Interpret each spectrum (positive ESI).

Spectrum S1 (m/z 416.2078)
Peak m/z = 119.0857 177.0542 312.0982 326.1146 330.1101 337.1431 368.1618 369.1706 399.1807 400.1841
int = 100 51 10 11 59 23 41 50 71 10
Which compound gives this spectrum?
Neutral losses: NH3 to 399.1807. Tentative formulas, best first: C23H30NO6+ 0.61. The first would be C23H26O6 as [M+NH4]+. If C23H30NO6+: fragments: 399.1807 C23H27O6+, 369.1706 C22H25O5+, 337.1431 C21H21O4+, 177.0542 C10H9O3+, 119.0857 C9H11+. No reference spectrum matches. RT = 770 s

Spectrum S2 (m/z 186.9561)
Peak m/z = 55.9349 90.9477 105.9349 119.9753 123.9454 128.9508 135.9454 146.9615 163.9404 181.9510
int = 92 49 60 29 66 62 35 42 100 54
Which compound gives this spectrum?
Likely inorganic or metal-containing ion. (p = 0.80). RT = 764 s

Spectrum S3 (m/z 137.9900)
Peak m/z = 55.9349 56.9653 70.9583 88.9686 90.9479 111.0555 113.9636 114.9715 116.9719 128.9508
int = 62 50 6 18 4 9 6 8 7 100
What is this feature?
Likely inorganic or metal-containing ion. (p = 0.80). RT = 764 s

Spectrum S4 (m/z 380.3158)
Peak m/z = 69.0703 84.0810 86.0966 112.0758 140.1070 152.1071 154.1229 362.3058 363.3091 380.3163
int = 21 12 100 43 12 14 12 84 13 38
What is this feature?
A weak lead: FA 18:2;O2 amide of piperidine, C23H41NO3, [M+H]+. (p = 0.56). RT = 772 s.
Assigned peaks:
  380.3163: precursor
  362.3058: C23H40NO2+ (loss of H2O)
  154.1229: C9H16NO+
  152.1071: C9H14NO+
  140.1070: C8H14NO+
  112.0758: C6H10NO+
  86.0966: C5H12N+
  84.0810: C5H10N+
  69.0703: C5H9+

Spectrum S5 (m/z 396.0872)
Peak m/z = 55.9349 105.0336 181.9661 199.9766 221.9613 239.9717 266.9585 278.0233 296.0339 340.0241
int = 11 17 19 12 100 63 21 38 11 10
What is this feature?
Likely inorganic or metal-containing ion. (p = 0.80). RT = 761 s

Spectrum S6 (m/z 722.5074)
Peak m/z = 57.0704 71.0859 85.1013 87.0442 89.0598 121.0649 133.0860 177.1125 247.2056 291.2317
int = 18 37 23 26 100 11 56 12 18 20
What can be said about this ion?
[M+NH4]+ of C37H68O12; a weak lead is CCCCCCCCCc1ccc(OCCOCCOCCOCCOCCOCCOCCOCCOCCOCCOCCO)cc1 or something close to it. Likely class: Phenol ethers. (p = 0.53). RT = 764 s.
Assigned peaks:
  291.2317: C19H31O2+
  247.2056: C17H27O+
  177.1125: C8H17O4+
  133.0860: C6H13O3+
  121.0649: C8H9O+
  89.0598: C4H9O2+
  87.0442: C4H7O2+
  85.1013: C6H13+
  71.0859: C5H11+
  57.0704: C4H9+
Ranked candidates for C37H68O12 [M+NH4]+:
  CCCCCCCCCc1ccc(OCCOCCOCCOCCOCCOCCOCCOCCOCCOCCOCCO)cc1: 0.37
  CCCCCCC(C)(C)c1ccc(OCCOCCOCCOCCOCCOCCOCCOCCOCCOCCOCCO)cc1: 0.11
  CCC(C)CCC(CC)c1ccc(OCCOCCOCCOCCOCCOCCOCCOCCOCCOCCOCCO)cc1: 0.06
  something else: 0.46

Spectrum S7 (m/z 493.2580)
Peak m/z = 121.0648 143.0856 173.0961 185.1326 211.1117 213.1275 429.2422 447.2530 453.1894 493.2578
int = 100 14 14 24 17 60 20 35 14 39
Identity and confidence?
Ion C30H37O6+, likely [M+H]+ of C30H36O6; structure open. (p = 0.77). RT = 762 s.
Assigned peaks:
  493.2578: precursor
  447.2530: C29H35O4+ (loss of CH2O2)
  429.2422: C29H33O3+ (loss of CH2O2 + H2O)
  213.1275: C15H17O+
  211.1117: C15H15O+
  185.1326: C14H17+
  173.0961: C12H13O+
  143.0856: C11H11+
  121.0648: C8H9O+
Ranked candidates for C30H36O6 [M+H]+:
  C=C1C(=O)OC2C3=C(C4CC3(C)C3(C4)C(=O)OC4C5C(C)=CCC56OC6(C)CCC43)C(C)(O)CCC12: 0.16
  C=C1C(=O)OC2C1CCC(C)(O)C13C=CC(C)(C21)C1(C3)C(=O)OC2CC(C)C3CC(=O)C(C)=C3CC21 (in silico): 0.03
  something else: 0.81

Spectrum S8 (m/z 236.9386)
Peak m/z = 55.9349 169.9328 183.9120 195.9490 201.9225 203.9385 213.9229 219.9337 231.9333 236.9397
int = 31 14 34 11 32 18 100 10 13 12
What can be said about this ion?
Likely inorganic or metal-containing ion. (p = 0.80). RT = 771 s

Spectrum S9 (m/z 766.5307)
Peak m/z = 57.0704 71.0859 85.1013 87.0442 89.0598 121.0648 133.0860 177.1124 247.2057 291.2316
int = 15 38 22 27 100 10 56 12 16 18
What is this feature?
[M+NH4]+ of C39H72O13; a weak lead is CCCCCCCCCc1ccc(OCCOCCOCCOCCOCCOCCOCCOCCOCCOCCOCCOCCO)cc1 or something close to it. (p = 0.52). RT = 762 s.
Assigned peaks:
  291.2316: C19H31O2+
  247.2057: C17H27O+
  177.1124: C8H17O4+
  133.0860: C6H13O3+
  121.0648: C8H9O+
  89.0598: C4H9O2+
  87.0442: C4H7O2+
  85.1013: C6H13+
  71.0859: C5H11+
  57.0704: C4H9+
Ranked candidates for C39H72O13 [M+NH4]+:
  CCCCCCCCCc1ccc(OCCOCCOCCOCCOCCOCCOCCOCCOCCOCCOCCOCCO)cc1: 0.33
  CCCCCCC(C)(C)c1ccc(OCCOCCOCCOCCOCCOCCOCCOCCOCCOCCOCCOCCO)cc1: 0.04
  something else: 0.63

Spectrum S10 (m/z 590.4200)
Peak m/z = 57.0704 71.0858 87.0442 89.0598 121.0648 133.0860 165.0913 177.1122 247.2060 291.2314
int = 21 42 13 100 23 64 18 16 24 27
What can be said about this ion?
By mass alone: 133.0860 C6H13O3+, 89.0598 C4H9O2+, 87.0442 C4H7O2+, 71.0858 C5H11+, 57.0704 C4H9+. Possible markers: 133.0860 (polyethylene glycol unit), 89.0598 (polyethylene glycol unit). Formula: undetermined. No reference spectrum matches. RT = 765 s

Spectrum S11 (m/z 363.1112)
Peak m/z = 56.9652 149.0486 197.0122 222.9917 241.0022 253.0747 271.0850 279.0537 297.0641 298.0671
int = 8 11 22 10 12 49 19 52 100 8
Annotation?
Likely metal adduct ion. (p = 0.76). RT = 761 s

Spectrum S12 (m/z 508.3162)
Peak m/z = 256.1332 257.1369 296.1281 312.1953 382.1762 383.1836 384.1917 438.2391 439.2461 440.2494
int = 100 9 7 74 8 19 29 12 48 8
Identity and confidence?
Tentative formulas, best first: C30H42N3O4+ 0.18. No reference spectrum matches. RT = 769 s

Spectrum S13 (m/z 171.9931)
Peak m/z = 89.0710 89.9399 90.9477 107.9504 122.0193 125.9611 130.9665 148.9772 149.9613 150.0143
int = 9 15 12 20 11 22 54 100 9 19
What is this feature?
Likely inorganic or metal-containing ion. (p = 0.80). RT = 770 s

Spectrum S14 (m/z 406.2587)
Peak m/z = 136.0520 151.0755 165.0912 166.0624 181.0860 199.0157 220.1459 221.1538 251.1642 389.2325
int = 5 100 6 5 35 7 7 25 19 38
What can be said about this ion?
[M+NH4]+ of C23H32O5, probably COc1ccc(CC(C)C(C)Cc2cc(OC)c(OC)c(OC)c2)cc1OC. Likely class: Dibenzylbutane lignans. (p = 0.75). RT = 769 s.
Assigned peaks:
  389.2325: C23H33O5+ (loss of NH3)
  251.1642: C15H23O3+ (piece *CC(C)C(C)Cc1cc(OC)c(OC)c(OC)c1)
  221.1538: C14H21O2+ (piece *CC(C)C(C)Cc1ccc(OC)c(OC)c1)
  181.0860: C10H13O3+ (piece *Cc1cc(OC)c(OC)c(OC)c1)
  165.0912: C10H13O2+
  151.0755: C9H11O2+ (piece *Cc1ccc(OC)c(OC)c1)
Ranked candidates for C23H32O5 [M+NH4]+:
  COc1ccc(CC(C)C(C)Cc2cc(OC)c(OC)c(OC)c2)cc1OC: 0.75
  something else: 0.25

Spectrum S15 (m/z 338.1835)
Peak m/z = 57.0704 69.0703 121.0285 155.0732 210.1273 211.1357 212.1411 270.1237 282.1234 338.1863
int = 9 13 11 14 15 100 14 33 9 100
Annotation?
Ion C20H24N3O2+, likely [M+H]+ of C20H23N3O2; structure open. (p = 0.79). RT = 767 s.
Assigned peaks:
  338.1863: precursor
  282.1234: C16H16N3O2+ (loss of C4H8)
  270.1237: C15H16N3O2+ (loss of C5H8)
  211.1357: C15H17N+•
  210.1273: C15H16N+
  155.0732: C11H9N+•
  121.0285: C7H5O2+
  69.0703: C5H9+
  57.0704: C4H9+

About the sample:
MS platform: Q-Exactive plus
Preparation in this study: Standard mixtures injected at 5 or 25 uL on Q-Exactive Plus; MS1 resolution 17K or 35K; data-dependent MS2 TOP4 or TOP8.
Sample metadata: material: NIH standard mixture; dose: concentration level 1; run type: standard; method: MS1 resolution 17K, TOP8
Project: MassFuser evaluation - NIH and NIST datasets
